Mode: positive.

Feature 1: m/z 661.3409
102.055 28 C4H8NO2+
199.072 73 C8H11N2O4+
201.087 22 C8H13N2O4+
217.082 100 C8H13N2O5+
245.186 33 C12H25N2O3+
270.109 49 C11H16N3O5+
330.166 39 C14H24N3O6+
381.141 67
399.152 65
417.162 63 C16H25N4O9+
Assignment: Best ion formula, uncertain: C28H49N6O12+. Retention 2.6 min.

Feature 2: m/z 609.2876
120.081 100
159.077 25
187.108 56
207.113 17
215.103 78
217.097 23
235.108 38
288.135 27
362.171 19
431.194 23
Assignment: By mass alone: 159.077 C6H11N2O3+, 120.081 C8H10N+. Candidate ion formulas, none certain: C27H41N6O10+ (100% of fragment height). Retention 2.6 min.

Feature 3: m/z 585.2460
158.060 50 C10H8NO+
250.098 52 C15H12N3O+
295.119 59 C16H15N4O2+
381.172 49 C24H21N4O+
407.151 57
414.193 62
424.177 100
434.162 49
442.188 57 C25H24N5O3+
470.183 59 C26H24N5O4+
Assignment: C31H33N6O6+; most likely C31H32N6O6 as [M+H]+. No structure assigned. Retention 2.3 min.

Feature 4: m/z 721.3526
155.082 16 C7H11N2O2+
159.077 14 C6H11N2O3+
177.087 11 C6H13N2O4+
221.092 15 C11H13N2O3+
256.129 13 C11H18N3O4+
292.129 43 C14H18N3O4+
313.151 60 C13H21N4O5+
331.162 100
332.165 9
363.203 13
Assignment: Best ion formula, uncertain: C32H49N8O11+. Retention 2.0 min.

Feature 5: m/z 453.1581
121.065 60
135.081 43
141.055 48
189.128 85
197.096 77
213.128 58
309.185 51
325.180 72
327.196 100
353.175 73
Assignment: Candidate ion formulas, none certain: C22H29O8S+ (96% of fragment height). Under C22H29O8S+: assigned ions: 353.175 C22H25O4+, 327.196 C21H27O3+, 325.180 C21H25O3+, 309.185 C21H25O2+, 213.128 C15H17O+, 197.096 C14H13O+, 189.128 C13H17O+, 141.055 C7H9O3+, 135.081 C9H11O+, 121.065 C8H9O+. Retention 2.7 min.

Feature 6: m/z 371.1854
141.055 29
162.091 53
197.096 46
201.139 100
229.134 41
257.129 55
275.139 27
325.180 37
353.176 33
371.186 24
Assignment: Neutral losses: H2O to 353.176, CH2O2 to 325.180. By mass alone: 141.055 C7H9O3+. Retention 2.7 min.

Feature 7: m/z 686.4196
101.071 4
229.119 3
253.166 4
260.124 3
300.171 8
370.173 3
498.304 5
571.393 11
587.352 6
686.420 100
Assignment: By mass alone: 101.071 C4H9N2O+. Candidate ion formulas, none certain: C30H56N9O9+ (96% of fragment height). Retention 2.5 min.

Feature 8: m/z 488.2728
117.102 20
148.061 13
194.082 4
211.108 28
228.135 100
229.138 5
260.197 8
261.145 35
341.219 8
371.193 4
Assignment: By mass alone: 148.061 C5H10NO4+, 117.102 C5H13N2O+. Retention 1.6 min.

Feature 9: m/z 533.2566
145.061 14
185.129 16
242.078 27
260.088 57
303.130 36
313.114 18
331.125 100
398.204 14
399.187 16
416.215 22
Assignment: By mass alone: 145.061 C5H9N2O3+. Retention 0.9 min.

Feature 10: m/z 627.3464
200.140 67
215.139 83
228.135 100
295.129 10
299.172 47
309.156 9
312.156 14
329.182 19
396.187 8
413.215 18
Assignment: Not annotated. Retention 2.3 min.

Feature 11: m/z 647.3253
183.149 100 C10H19N2O+
211.144 71 C11H19N2O2+
221.114 21 C8H17N2O5+
294.182 21 C15H24N3O3+
312.192 48 C15H26N3O4+
314.135 62 C13H20N3O6+
399.224 24
413.240 18
427.219 23
431.250 58
Assignment: Best ion formula, uncertain: C27H47N6O12+. This ion alone may not settle the call. Retention 1.8 min.

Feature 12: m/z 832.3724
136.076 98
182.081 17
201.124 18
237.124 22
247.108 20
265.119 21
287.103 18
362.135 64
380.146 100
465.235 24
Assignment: By mass alone: 136.076 C8H10NO+. Retention 2.6 min.

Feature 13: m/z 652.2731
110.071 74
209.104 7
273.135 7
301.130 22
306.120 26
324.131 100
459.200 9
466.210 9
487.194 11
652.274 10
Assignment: By mass alone: 110.071 C5H8N3+. Retention 2.3 min.

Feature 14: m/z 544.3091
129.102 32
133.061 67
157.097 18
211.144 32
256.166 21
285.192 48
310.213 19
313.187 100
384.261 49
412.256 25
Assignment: By mass alone: 157.097 C7H13N2O2+, 129.102 C6H13N2O+. Retention 1.7 min.

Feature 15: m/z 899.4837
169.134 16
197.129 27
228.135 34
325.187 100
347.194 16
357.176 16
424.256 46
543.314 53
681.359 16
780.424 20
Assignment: By mass alone: 169.134 C9H17N2O+. Retention 2.4 min.

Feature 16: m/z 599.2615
195.092 11 C13H11N2+
224.119 75 C14H14N3+
226.134 18 C14H16N3+
279.124 48 C16H15N4O+
367.177 100 C20H23N4O3+
368.181 11
410.198 49
421.166 14
438.193 14
553.256 29 C31H33N6O4+
Assignment: C32H35N6O6+; most likely C32H34N6O6 as [M+H]+. No structure assigned. Retention 2.6 min.

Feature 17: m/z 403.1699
131.118 39 C6H15N2O+
155.118 38 C8H15N2O+
213.124 37 C10H17N2O3+
225.124 94 C11H17N2O3+
228.098 29
241.119 32 C11H17N2O4+
242.150 34
260.161 38
290.087 100 C11H16NO8+
359.229 52
Assignment: Best ion formula, uncertain: C15H28N2NaO9+. This ion alone may not settle the call. Retention 0.6 min.

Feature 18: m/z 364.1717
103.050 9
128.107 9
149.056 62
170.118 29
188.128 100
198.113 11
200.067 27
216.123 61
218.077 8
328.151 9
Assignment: By mass alone: 170.118 C9H16NO2+, 128.107 C7H14NO+, 103.050 C3H7N2O2+. Retention 1.0 min.

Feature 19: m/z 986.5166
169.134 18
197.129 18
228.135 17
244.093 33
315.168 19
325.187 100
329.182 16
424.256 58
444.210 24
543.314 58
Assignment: By mass alone: 169.134 C9H17N2O+. Retention 2.5 min.

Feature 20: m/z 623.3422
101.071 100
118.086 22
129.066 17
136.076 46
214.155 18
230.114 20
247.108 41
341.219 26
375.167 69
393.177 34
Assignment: By mass alone: 136.076 C8H10NO+, 129.066 C5H9N2O2+, 118.086 C5H12NO2+, 101.071 C4H9N2O+. Retention 2.5 min.

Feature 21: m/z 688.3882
185.165 19 C10H21N2O+
201.124 22 C9H17N2O3+
213.160 36 C11H21N2O2+
258.109 100 C10H16N3O5+
343.198 85 C15H27N4O5+
357.177 33 C15H25N4O6+
371.193 100 C16H27N4O6+
399.224 30
442.267 31
470.262 64
Assignment: Best ion formula, uncertain: C30H54N7O11+. Retention 2.6 min.

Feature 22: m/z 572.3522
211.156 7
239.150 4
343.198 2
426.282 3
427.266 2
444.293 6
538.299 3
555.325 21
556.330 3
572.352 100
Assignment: Neutral losses: NH3 to 555.325. Retention 0.6 min.

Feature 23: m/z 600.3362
133.061 5 C4H9N2O3+
169.097 4 C8H13N2O2+
213.087 6 C9H13N2O4+
230.114 100 C9H16N3O4+
231.118 6
258.145 5 C11H20N3O4+
282.181 23 C14H24N3O3+
300.192 8
301.151 13 C12H21N4O5+
371.229 5
Assignment: Best ion formula, uncertain: C26H46N7O9+. This ion alone may not settle the call. Retention 1.9 min.

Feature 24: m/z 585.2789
110.071 73 C5H8N3+
209.140 23 C10H17N4O+
237.135 51 C11H17N4O2+
244.130 17 C10H18N3O4+
264.109 28 C11H14N5O3+
312.167 58 C13H22N5O4+
393.167 30
411.178 100 C20H23N6O4+
412.181 12
510.246 13 C25H32N7O5+
Assignment: Best ion formula, uncertain: C27H37N8O7+. Retention 2.1 min.

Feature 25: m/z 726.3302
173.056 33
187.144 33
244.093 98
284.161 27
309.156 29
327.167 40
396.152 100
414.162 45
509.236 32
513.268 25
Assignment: By mass alone: 173.056 C6H9N2O4+. Retention 2.2 min.

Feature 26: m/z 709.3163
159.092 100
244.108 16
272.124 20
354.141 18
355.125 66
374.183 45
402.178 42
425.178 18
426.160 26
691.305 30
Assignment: Neutral losses: H2O to 691.305. By mass alone: 159.092 C10H11N2+. Candidate ion formulas, none certain: C30H45N8O12+ (100% of fragment height). Retention 1.9 min.

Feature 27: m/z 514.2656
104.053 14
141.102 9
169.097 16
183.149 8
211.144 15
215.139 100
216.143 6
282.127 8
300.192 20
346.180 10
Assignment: By mass alone: 169.097 C8H13N2O2+, 141.102 C7H13N2O+. Retention 2.3 min.

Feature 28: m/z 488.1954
119.086 41 C9H11+
121.065 42 C8H9O+
231.138 39 C15H19O2+
309.185 39 C21H25O2+
325.180 38 C21H25O3+
327.196 80 C21H27O3+
353.175 69
355.191 100
371.186 68
373.201 38
Assignment: C22H34NO9S+; most likely C22H30O9S as [M+NH4]+. No structure assigned. This ion alone may not settle the call. Retention 2.7 min.

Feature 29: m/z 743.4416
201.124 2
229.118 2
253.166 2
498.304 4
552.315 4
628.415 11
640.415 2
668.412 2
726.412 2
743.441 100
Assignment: Candidate ion formulas, none certain: C36H63N4O12+ (86% of fragment height); C40H63N4O7S+ (93% of fragment height). Retention 2.4 min.

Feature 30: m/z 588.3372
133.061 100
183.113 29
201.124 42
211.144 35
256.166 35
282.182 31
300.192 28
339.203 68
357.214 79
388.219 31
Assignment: No confident match or formula. Retention 1.8 min.

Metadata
Organism: Lysobacter sp. YR284
MS platform: Q Exactive
Study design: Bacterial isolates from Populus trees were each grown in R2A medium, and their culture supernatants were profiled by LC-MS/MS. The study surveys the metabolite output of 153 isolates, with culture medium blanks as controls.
Preparation in this study: Culture supernatant dried, extracted with methanol:water 1:1; reverse phase C18 LC-MS/MS on Q Exactive, positive electrospray ionization.
Material: culture supernatant
Strain: Lysobacter sp. YR284
Method: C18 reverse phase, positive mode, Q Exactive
Medium: R2A
Extract: methanol-water (1:1)
Project: Populus trees 153 microbial isolates
